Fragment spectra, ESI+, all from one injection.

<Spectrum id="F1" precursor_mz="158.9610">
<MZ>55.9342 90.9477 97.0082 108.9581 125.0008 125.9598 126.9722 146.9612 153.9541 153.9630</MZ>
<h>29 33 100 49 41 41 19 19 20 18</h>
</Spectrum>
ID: Likely inorganic or metal-containing ion. Estimated probability 0.80. Eluted at 409 s.

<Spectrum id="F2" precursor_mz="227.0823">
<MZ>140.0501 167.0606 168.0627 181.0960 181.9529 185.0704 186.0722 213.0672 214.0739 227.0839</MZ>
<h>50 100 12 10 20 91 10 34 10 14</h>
<ion>"C10H6N+ loss of C3H5NO2" "C11H7N2+ loss of C2H4O2" "" "" "" "C11H9N2O+ loss of C2H2O" "" "" "C12H10N2O2+•" "C13H11N2O2+ precursor"</ion>
</Spectrum>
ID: Ion formula probably C13H11N2O2+. This spectrum alone may not be enough to confirm it. Estimated probability 0.55. Eluted at 410 s.
Ranked candidates for C13H10N2O2 [M+H]+: methyl 9H-pyrido[3,4-b]indole-3-carboxylate, COC(=O)c1cc2c(cn1)[nH]c1ccccc12: 0.32; COC(=O)c1nccc2c1[nH]c1ccccc12: 0.04; something else: 0.64

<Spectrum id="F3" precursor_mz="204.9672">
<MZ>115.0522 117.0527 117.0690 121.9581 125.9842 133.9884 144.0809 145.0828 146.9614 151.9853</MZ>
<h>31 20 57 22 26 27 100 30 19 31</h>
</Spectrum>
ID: No confident match or formula. Eluted at 416 s.

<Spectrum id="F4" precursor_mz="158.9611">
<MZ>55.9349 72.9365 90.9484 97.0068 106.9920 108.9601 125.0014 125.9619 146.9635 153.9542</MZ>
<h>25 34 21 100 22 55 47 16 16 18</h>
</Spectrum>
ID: Likely inorganic or metal-containing ion. This scan alone may not settle the call. Estimated probability 0.78. Eluted at 421 s.

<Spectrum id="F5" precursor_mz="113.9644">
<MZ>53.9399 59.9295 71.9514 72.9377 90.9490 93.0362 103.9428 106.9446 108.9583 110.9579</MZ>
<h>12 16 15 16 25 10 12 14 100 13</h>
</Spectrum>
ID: Likely inorganic or metal-containing ion. Estimated probability 0.65. Eluted at 402 s.

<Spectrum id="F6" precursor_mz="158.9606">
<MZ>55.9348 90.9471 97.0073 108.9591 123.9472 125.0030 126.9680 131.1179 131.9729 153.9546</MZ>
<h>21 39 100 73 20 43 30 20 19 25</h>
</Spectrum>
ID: Likely inorganic or metal-containing ion. Estimated probability 0.80. Eluted at 407 s.

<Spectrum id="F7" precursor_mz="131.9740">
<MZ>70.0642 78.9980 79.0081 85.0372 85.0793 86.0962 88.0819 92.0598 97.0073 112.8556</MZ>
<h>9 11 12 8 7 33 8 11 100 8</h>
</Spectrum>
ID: Unknown. Eluted at 424 s.

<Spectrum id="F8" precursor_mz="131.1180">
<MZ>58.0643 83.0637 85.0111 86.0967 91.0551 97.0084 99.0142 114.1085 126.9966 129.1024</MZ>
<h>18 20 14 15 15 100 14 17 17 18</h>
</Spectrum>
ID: Ion formula probably C6H15N2O+. Some main peaks are unassigned, so the spectrum may be mixed. Eluted at 428 s.

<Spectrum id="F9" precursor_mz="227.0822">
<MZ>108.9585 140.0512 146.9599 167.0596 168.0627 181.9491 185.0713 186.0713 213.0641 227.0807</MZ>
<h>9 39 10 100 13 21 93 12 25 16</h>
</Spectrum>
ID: Neutral losses: C2H2O to 185.0713. Eluted at 408 s.

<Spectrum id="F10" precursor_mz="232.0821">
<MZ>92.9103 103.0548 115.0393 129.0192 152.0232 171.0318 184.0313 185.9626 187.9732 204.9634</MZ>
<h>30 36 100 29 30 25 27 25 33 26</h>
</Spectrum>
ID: By mass alone: 115.0393 C5H7O3+. Eluted at 429 s.

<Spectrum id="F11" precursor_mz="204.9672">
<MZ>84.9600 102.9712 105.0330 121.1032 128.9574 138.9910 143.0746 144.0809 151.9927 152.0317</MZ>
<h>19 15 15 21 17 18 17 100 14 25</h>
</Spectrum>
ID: No confident match or formula. Eluted at 413 s.

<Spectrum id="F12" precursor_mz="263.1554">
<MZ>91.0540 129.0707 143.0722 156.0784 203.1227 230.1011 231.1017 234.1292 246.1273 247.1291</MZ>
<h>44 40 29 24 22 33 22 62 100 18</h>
<ion>"C7H7+" "C10H9+" "C10H9N+•" "" "" "" "" "C17H16N+ loss of CH3N" "C18H16N+ loss of NH3" ""</ion>
</Spectrum>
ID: Likely formula C18H18N2 ([M+H]+, ion C18H19N2+). This scan alone may not settle the call. Estimated probability 0.80. Eluted at 412 s.
Ranked candidates for C18H18N2 [M+H]+: Fenharmane, c1ccc(CC2NCCc3c2[nH]c2ccccc32)cc1: 0.34; 1-(4-methylphenyl)-2,3,4,9-tetrahydro-1H-beta-carboline, Cc1ccc(C2NCCc3c2[nH]c2ccccc32)cc1: 0.04; 5-phenyl-1,2,3,4,5,6-hexahydroazepino[4,5-b]indole, c1ccc(C2CNCCc3c2[nH]c2ccccc32)cc1: 0.03; something else: 0.59

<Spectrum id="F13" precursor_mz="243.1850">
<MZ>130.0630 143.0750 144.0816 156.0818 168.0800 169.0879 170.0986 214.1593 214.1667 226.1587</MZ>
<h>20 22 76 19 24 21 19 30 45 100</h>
<ion>"" "" "C10H10N+ loss of C6H13N" "C11H10N+ loss of C5H13N" "" "C12H11N+•" "" "C15H20N+ loss of CH3N" "" "C16H20N+ loss of NH3"</ion>
</Spectrum>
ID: Likely formula C16H22N2 ([M+H]+, ion C16H23N2+). Estimated probability 0.81. Eluted at 427 s.
Ranked candidates for C16H22N2 [M+H]+: Lycodine, CC1CC2Cc3ncccc3C3(C1)NCCCC23: 0.11; something else: 0.89

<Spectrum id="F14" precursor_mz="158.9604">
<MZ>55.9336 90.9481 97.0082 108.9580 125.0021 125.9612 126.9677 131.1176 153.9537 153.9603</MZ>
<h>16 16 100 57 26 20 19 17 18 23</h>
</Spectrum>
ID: Likely inorganic or metal-containing ion. Estimated probability 0.80. Eluted at 422 s.

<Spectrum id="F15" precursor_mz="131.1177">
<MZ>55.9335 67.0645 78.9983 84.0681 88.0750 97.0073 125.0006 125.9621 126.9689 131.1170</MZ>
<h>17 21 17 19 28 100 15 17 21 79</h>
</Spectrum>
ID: Likely formula C6H14N2O ([M+H]+, ion C6H15N2O+). Some main peaks are unassigned, so the spectrum may be mixed. Eluted at 402 s.

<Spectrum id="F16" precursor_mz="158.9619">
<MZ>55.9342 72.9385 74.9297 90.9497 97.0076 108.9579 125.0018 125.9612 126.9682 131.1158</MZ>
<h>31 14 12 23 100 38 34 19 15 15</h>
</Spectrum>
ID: Likely inorganic or metal-containing ion. Estimated probability 0.80. Eluted at 405 s.

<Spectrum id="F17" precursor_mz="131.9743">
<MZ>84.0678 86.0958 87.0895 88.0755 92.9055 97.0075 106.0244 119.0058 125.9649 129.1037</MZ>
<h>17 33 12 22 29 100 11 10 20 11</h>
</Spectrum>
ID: Not annotated. Eluted at 426 s.

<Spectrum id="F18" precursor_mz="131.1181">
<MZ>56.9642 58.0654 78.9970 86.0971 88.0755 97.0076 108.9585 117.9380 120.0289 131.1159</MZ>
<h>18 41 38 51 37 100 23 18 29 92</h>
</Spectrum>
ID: Neutral losses: CH3NO to 86.0971. By mass alone: 88.0755 C4H10NO+, 86.0971 C5H12N+, 58.0654 C3H8N+. Eluted at 401 s.

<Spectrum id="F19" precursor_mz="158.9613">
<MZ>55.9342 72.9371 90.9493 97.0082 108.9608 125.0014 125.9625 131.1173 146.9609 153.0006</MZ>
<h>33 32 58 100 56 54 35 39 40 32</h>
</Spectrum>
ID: Likely inorganic or metal-containing ion. Estimated probability 0.80. Eluted at 423 s.

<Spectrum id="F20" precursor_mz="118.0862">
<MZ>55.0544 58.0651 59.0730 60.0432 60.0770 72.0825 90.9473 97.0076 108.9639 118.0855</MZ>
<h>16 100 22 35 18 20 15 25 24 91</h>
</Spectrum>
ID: Ion formula C5H12NO2+; adduct and structure open. Eluted at 405 s.

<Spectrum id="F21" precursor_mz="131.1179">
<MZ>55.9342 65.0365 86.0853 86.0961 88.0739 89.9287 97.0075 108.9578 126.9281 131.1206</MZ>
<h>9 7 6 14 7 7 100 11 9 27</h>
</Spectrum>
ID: Ion formula probably C6H15N2O+. Some main peaks are unassigned, so the spectrum may be mixed. Eluted at 424 s.

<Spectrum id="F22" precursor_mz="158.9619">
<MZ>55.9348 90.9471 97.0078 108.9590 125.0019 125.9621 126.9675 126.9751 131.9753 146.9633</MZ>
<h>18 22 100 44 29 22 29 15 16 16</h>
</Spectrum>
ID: Likely inorganic or metal-containing ion. Estimated probability 0.65. Eluted at 427 s.

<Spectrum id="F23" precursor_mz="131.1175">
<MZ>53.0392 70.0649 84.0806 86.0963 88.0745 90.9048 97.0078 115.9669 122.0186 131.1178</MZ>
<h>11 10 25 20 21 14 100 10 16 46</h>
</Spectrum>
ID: Likely formula C6H14N2O ([M+H]+, ion C6H15N2O+). Eluted at 417 s.

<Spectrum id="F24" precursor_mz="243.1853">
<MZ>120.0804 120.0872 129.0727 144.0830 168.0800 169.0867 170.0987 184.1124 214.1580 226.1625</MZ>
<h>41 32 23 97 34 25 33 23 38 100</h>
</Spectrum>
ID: Ion formula probably C16H23N2+. Some main peaks are unassigned, so the spectrum may be mixed. Eluted at 429 s.

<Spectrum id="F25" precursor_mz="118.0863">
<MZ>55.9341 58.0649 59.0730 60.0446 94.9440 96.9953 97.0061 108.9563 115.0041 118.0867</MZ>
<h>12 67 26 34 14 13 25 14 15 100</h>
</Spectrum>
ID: Ion formula C5H12NO2+; adduct and structure open. Eluted at 422 s.

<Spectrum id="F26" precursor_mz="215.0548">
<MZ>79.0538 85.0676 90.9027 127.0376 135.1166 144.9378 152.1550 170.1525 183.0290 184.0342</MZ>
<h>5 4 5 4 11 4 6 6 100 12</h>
<ion>"C6H7+" "" "" "" "" "" "" "" "C8H7O5+ loss of CH4O" ""</ion>
</Spectrum>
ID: Ion formula probably C9H11O6+. Estimated probability 0.59. Eluted at 420 s.

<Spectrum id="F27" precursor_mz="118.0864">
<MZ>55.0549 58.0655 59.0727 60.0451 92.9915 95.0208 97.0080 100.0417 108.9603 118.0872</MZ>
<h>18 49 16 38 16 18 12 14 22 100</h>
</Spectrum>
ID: Ion formula C5H12NO2+; adduct and structure open. Eluted at 423 s.

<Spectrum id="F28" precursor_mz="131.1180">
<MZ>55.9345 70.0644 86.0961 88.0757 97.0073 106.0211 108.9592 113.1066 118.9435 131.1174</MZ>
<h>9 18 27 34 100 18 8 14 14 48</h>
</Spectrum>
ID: Likely formula C6H14N2O ([M+H]+, ion C6H15N2O+). Eluted at 430 s.

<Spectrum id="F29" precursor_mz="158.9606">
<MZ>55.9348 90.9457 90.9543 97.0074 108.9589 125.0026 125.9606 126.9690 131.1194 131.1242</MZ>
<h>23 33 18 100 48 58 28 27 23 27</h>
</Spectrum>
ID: Likely inorganic or metal-containing ion. Estimated probability 0.80. Eluted at 411 s.

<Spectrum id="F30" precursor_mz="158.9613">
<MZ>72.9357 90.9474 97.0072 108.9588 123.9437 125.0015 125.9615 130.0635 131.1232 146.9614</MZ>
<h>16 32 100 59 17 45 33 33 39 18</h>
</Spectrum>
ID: Likely inorganic or metal-containing ion. This scan alone may not settle the call. Estimated probability 0.78. Eluted at 408 s.

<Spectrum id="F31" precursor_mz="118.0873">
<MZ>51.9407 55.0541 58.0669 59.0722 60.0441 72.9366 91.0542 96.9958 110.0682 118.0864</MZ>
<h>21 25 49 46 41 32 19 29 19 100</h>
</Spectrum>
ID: Neutral losses: C2H4O2 to 58.0669. By mass alone: 60.0441 C2H6NO+, 55.0541 C4H7+. Eluted at 417 s.

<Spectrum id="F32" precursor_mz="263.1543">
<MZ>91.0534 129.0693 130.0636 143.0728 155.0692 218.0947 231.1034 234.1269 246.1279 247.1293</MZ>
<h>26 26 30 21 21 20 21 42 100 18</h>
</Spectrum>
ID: Likely formula C18H18N2 ([M+H]+, ion C18H19N2+). Eluted at 413 s.

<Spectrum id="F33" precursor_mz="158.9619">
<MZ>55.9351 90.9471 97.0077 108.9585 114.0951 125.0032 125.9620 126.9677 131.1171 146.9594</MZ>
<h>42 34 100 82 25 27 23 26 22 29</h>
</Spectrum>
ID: Likely inorganic or metal-containing ion. Estimated probability 0.80. Eluted at 404 s.

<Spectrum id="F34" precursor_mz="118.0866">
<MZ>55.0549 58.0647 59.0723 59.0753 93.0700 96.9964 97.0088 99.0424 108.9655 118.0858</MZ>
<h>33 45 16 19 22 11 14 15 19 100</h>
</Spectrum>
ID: Ion formula C5H12NO2+; adduct and structure open. Eluted at 406 s.

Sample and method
Organism: Dictyotales
Acquired on: UHPLC-ESI-MS qTof
Preparation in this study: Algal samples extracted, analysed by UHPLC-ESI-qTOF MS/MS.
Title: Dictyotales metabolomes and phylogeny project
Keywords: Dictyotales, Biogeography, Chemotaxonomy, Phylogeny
